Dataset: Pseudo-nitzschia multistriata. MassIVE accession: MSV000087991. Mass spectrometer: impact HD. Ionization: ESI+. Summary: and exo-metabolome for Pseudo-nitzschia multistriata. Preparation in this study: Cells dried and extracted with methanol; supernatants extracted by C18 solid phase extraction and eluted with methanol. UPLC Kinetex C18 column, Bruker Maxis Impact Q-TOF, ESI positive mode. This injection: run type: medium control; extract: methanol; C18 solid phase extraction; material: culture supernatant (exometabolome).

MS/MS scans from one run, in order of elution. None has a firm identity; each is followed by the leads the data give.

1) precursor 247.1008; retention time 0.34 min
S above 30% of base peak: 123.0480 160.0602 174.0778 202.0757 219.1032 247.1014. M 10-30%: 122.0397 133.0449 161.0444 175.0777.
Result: Unassigned.

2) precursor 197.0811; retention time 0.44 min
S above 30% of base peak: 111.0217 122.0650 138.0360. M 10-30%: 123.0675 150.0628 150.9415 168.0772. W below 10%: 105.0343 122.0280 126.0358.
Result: Best ion formula, uncertain: C10H13O4+. This spectrum alone may not be enough to confirm it. Much of the strong signal is not assigned to this ion.

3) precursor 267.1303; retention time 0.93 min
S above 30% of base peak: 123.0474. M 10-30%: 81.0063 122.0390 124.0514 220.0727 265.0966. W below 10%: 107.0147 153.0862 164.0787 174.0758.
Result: Not annotated.

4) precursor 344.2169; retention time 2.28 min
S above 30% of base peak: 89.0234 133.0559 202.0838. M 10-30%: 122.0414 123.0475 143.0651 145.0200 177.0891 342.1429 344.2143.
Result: Small ions: 89.0234 C3H5O3+.

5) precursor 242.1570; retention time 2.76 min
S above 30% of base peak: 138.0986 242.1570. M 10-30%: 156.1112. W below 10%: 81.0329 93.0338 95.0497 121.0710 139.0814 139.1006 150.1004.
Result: Small ions: 95.0497 C6H7O+.

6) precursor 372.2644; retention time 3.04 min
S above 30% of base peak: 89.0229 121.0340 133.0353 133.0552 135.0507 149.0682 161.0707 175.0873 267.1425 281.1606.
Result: Small ions: 89.0229 C3H5O3+.

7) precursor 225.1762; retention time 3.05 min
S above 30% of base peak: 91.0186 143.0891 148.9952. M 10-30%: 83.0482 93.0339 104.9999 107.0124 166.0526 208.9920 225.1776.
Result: Not annotated.

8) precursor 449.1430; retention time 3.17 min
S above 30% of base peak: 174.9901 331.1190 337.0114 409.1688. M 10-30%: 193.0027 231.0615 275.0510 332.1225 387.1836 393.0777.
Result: Best ion formula, uncertain: C20H26NaO10+. Much of the strong signal is not assigned to this ion.

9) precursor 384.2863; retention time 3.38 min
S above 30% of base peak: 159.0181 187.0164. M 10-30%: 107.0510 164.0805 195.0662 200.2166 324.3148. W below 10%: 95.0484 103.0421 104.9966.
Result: No confident match or formula.

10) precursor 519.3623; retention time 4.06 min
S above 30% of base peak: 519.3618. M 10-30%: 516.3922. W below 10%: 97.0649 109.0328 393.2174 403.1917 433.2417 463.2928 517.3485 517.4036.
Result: Small ions: 97.0649 C6H9O+.

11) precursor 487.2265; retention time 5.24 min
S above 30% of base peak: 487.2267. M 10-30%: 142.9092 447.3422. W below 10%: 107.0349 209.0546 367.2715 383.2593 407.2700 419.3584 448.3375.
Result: Losses from the precursor: SO3 to 407.2700. Small ions: 107.0349 C4H3N4+.
